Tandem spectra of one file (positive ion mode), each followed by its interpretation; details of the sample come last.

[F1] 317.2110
major (> 50 %): 254.2112, 299.2006 [C20H27O2+ (loss of H2O)], 317.2112 [C20H29O3+ precursor] | moderate (15–50 %): 81.0705 [C6H9+], 93.0706 [C7H9+], 95.0859 [C7H11+], 107.0857 [C8H11+], 119.0859 [C9H11+], 121.1016 [C9H13+], 133.1013 [C10H13+], 143.0858 [C11H11+], 145.1013 [C11H13+], 157.1016 [C12H13+], 159.1169 [C12H15+], 197.1330 [C15H17+], 257.1902 [C18H25O+ (loss of C2H4O2)], 271.1690 [C18H23O2+ (loss of C2H6O)], 299.1647
The ion is C20H29O3+. Observed at 527 s.

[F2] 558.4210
major (> 50 %): 117.0913 [C6H13O2+] | moderate (15–50 %): 115.0757 [C6H11O2+], 175.1330 [C9H19O3+], 233.1750 [C12H25O4+] | minor (≤ 15 %): 99.0807 [C6H11O+], 101.0963 [C6H13O+], 291.2169 [C15H31O5+]
[M+NH4]+ of C27H56O10; best candidate, uncertain: PPG (9), CC(O)COC(C)COC(C)COC(C)COC(C)COC(C)COC(C)COC(C)COC(C)CO. Class: Organooxygen compounds. Observed at 508 s.
Structure candidates for C27H56O10 [M+NH4]+, most likely first: PPG (9), CC(O)COC(C)COC(C)COC(C)COC(C)COC(C)COC(C)COC(C)COC(C)CO 0.67; other 0.33

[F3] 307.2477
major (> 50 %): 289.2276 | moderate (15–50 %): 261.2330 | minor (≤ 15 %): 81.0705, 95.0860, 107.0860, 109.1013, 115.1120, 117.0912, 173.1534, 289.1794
The ion is C16H35O5+. This scan alone may not settle the call. Some main peaks are unassigned, so the spectrum may be mixed. Observed at 533 s.

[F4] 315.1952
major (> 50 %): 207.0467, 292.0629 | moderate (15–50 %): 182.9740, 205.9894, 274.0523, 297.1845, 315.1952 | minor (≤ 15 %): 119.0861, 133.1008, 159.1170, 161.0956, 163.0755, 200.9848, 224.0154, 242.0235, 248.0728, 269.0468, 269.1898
The ion is C20H27O3+. Some main peaks are unassigned, so the spectrum may be mixed. Observed at 540 s.

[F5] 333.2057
major (> 50 %): 315.1941, 333.2053 [C20H29O4+ precursor] | moderate (15–50 %): 81.0706 [C6H9+], 93.0703 [C7H9+], 95.0859 [C7H11+], 105.0704 [C8H9+], 107.0859 [C8H11+], 109.1015 [C8H13+], 119.0857 [C9H11+], 121.1014 [C9H13+], 123.0807 [C8H11O+], 133.1012 [C10H13+], 135.0804 [C9H11O+], 147.1169 [C11H15+], 171.1172 [C13H15+], 269.1891, 287.2005 [C19H27O2+ (loss of CH2O2)], 297.1850 [C20H25O2+ (loss of 2 H2O)]
The ion is C20H29O4+. Observed at 526 s.

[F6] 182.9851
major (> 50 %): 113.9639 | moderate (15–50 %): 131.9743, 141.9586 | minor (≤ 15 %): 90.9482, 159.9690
Reads as inorganic or metal-containing ion. Observed at 535 s.

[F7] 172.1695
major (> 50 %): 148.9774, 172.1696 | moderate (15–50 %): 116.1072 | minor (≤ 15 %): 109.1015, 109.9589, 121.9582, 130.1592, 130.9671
The ion is C10H22NO+. This scan alone may not settle the call. Observed at 519 s.

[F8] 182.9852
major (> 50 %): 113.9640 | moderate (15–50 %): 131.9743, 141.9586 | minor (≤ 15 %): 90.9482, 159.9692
Reads as inorganic or metal-containing ion. Observed at 516 s.

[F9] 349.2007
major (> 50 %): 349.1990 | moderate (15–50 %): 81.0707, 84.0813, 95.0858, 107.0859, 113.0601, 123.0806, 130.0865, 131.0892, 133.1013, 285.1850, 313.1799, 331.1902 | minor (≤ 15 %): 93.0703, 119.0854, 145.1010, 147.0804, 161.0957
Neutral losses: 2 H2O to 313.1799, CH2O2 + H2O to 285.1850. Low-mass fragments fit 145.1010 C11H13+, 133.1013 C10H13+, 130.0865 C6H12NO2+, 123.0806 C8H11O+, 119.0854 C9H11+, 113.0601 C6H9O2+, 107.0859 C8H11+, 95.0858 C7H11+, 93.0703 C7H9+, 84.0813 C5H10N+, 81.0707 C6H9+. Observed at 517 s.

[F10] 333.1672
major (> 50 %): 333.1679 [C17H26NaO5+ precursor] | minor (≤ 15 %): 81.0706 [C6H9+], 93.0704 [C7H9+], 95.0859 [C7H11+], 105.0701 [C8H9+], 107.0860 [C8H11+], 109.1017 [C8H13+], 119.0862 [C9H11+], 121.1015 [C9H13+], 123.0806 [C8H11O+], 135.0806 [C9H11O+], 145.1013 [C11H13+], 157.1012 [C12H13+], 161.0960 [C11H13O+], 171.1172 [C13H15+], 269.1894, 297.1857, 315.1946
Tentative composition C17H26NaO5+. Observed at 544 s.

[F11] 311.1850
major (> 50 %): 209.1172 [C12H17O3+], 237.1121 [C13H17O4+ (loss of C4H10O)] | minor (≤ 15 %): 103.0758 [C5H11O2+], 111.0445 [C6H7O2+], 153.0547 [C8H9O3+], 181.0491, 191.1067 [C12H15O2+], 255.1226 [C13H19O5+ (loss of C4H8)], 293.1763 [C17H25O4+ (loss of H2O)]
C17H27O5+; most likely C17H26O5 as [M+H]+. No structure assigned. Observed at 543 s.

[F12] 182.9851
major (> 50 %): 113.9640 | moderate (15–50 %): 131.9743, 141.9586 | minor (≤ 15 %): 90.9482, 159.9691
Reads as inorganic or metal-containing ion. Observed at 541 s.

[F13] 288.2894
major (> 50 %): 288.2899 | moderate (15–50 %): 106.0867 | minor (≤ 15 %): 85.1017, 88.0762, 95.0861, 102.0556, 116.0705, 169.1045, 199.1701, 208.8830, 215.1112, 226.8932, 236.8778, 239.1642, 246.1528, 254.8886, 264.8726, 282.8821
The ion is C17H38NO2+. Observed at 536 s.

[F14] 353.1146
major (> 50 %): 103.0757 [C5H11O2+] | moderate (15–50 %): 251.0467 [C12H12O4P+]
C17H22O6P+; most likely C17H21O6P as [M+H]+. No structure assigned. Class: Organic phosphoric acids and derivatives. Observed at 541 s.
Structure candidates for C17H21O6P [M+H]+, most likely first: COCCOCCOP(=O)(Oc1ccccc1)Oc1ccccc1 (in silico) 0.18; other 0.82

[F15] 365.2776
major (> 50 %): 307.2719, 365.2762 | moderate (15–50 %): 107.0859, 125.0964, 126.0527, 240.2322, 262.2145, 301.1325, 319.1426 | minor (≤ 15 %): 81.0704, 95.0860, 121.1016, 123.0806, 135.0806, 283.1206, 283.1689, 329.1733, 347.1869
Low-mass fragments fit 135.0806 C9H11O+, 125.0964 C8H13O+, 123.0806 C8H11O+, 121.1016 C9H13+, 107.0859 C8H11+, 95.0860 C7H11+, 81.0704 C6H9+. Observed at 514 s.

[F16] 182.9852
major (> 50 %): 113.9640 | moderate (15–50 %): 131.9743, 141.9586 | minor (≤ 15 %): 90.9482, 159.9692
Reads as inorganic or metal-containing ion. Observed at 504 s.

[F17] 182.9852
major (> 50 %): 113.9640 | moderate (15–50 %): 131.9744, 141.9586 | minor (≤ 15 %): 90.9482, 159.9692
Reads as inorganic or metal-containing ion. Observed at 522 s.

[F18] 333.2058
major (> 50 %): 333.2056 [C20H29O4+ precursor] | moderate (15–50 %): 81.0705 [C6H9+], 95.0859 [C7H11+], 105.0704 [C8H9+], 107.0859 [C8H11+], 109.1017 [C8H13+], 119.0858 [C9H11+], 121.1013 [C9H13+], 123.0808 [C8H11O+], 133.1011 [C10H13+], 135.0808 [C9H11O+], 145.1012 [C11H13+], 157.1016 [C12H13+], 159.1172 [C12H15+], 171.1170 [C13H15+], 287.2011 [C19H27O2+ (loss of CH2O2)], 297.1853 [C20H25O2+ (loss of 2 H2O)], 315.1945
The ion is C20H29O4+. Observed at 518 s.

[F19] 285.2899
major (> 50 %): 240.2322 [C15H30NO+ (loss of C2H7N)] | moderate (15–50 %): 285.2898 [C17H37N2O+ precursor] | minor (≤ 15 %): 81.0704 [C6H9+], 95.0861 [C7H11+], 109.1016 [C8H13+]
Likely N-[3-(Dimethylamino)propyl]dodecanamide, CCCCCCCCCCCC(=O)NCCCN(C)C or a close isomer (C17H36N2O, [M+H]+). Observed at 538 s.
Structure candidates for C17H36N2O [M+H]+, most likely first: N-[3-(Dimethylamino)propyl]dodecanamide, CCCCCCCCCCCC(=O)NCCCN(C)C 0.74; other 0.26

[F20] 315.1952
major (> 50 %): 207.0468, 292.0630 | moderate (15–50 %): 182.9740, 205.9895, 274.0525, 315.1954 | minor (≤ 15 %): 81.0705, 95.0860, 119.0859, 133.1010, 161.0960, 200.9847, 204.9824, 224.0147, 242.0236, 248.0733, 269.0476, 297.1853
The ion is C20H27O3+. Some main peaks are unassigned, so the spectrum may be mixed. Observed at 534 s.

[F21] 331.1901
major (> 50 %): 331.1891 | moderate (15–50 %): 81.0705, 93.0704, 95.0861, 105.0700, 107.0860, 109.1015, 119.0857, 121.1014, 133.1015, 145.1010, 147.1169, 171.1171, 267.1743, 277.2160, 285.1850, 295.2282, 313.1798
Neutral losses: H2O to 313.1798, CH2O2 to 285.1850, CH2O2 + H2O to 267.1743. Low-mass fragments fit 171.1171 C13H15+, 147.1169 C11H15+, 145.1010 C11H13+, 133.1015 C10H13+, 121.1014 C9H13+, 119.0857 C9H11+, 109.1015 C8H13+, 107.0860 C8H11+, 105.0700 C8H9+, 95.0861 C7H11+, 93.0704 C7H9+, 81.0705 C6H9+. Observed at 538 s.

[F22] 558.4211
major (> 50 %): 117.0913 [C6H13O2+] | moderate (15–50 %): 115.0755 [C6H11O2+], 175.1329 [C9H19O3+], 233.1746 [C12H25O4+] | minor (≤ 15 %): 81.0704 [C6H9+], 89.0600 [C4H9O2+], 97.0649 [C6H9O+], 99.0810 [C6H11O+], 101.0967 [C6H13O+], 104.1077, 133.0849
[M+NH4]+ of C27H56O10; best candidate, uncertain: PPG (9), CC(O)COC(C)COC(C)COC(C)COC(C)COC(C)COC(C)COC(C)COC(C)CO. Class: Organooxygen compounds. Observed at 520 s.
Structure candidates for C27H56O10 [M+NH4]+, most likely first: PPG (9), CC(O)COC(C)COC(C)COC(C)COC(C)COC(C)COC(C)COC(C)COC(C)CO 0.66; other 0.34

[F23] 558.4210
major (> 50 %): 117.0913 [C6H13O2+] | moderate (15–50 %): 115.0757 [C6H11O2+], 175.1330 [C9H19O3+] | minor (≤ 15 %): 233.1757 [C12H25O4+], 251.1849
[M+NH4]+ of C27H56O10; best candidate, uncertain: PPG (9), CC(O)COC(C)COC(C)COC(C)COC(C)COC(C)COC(C)COC(C)COC(C)CO. Class: Organooxygen compounds. Observed at 514 s.
Structure candidates for C27H56O10 [M+NH4]+, most likely first: PPG (9), CC(O)COC(C)COC(C)COC(C)COC(C)COC(C)COC(C)COC(C)COC(C)CO 0.67; other 0.33

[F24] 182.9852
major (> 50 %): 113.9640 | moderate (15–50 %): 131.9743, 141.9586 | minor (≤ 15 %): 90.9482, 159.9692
Reads as inorganic or metal-containing ion. Observed at 528 s.

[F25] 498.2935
major (> 50 %): 498.2938 [C26H41N3NaO5+ precursor] | moderate (15–50 %): 117.0912 [C6H13O2+] | minor (≤ 15 %): 101.0602 [C5H9O2+], 103.0758 [C5H11O2+], 113.0604 [C6H9O2+], 173.0811 [C8H13O4+], 175.1330 [C9H19O3+], 289.1642, 340.1902 [C19H27NNaO3+], 342.1438 [C16H21N3NaO4+], 347.2073
Tentative composition C26H41N3NaO5+. Observed at 538 s.
Structure candidates for C26H41N3O5 [M+Na]+, most likely first: CC(C)CC(C=O)NC(=O)C(CC(C)C)NC(=O)C(CC(C)C)NC(=O)OCc1ccccc1 0.11; other 0.89

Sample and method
Source given for the study: environmental samples
MS platform: Q Exactive
Study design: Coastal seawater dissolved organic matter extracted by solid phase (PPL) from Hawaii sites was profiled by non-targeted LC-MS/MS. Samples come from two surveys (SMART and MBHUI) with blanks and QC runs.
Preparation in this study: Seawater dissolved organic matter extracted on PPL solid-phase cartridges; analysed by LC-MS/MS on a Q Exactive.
Sample metadata: material: seawater dissolved organic matter (PPL extract); extract: PPL solid phase extraction; setting: coastal survey (MBHUI)
Study: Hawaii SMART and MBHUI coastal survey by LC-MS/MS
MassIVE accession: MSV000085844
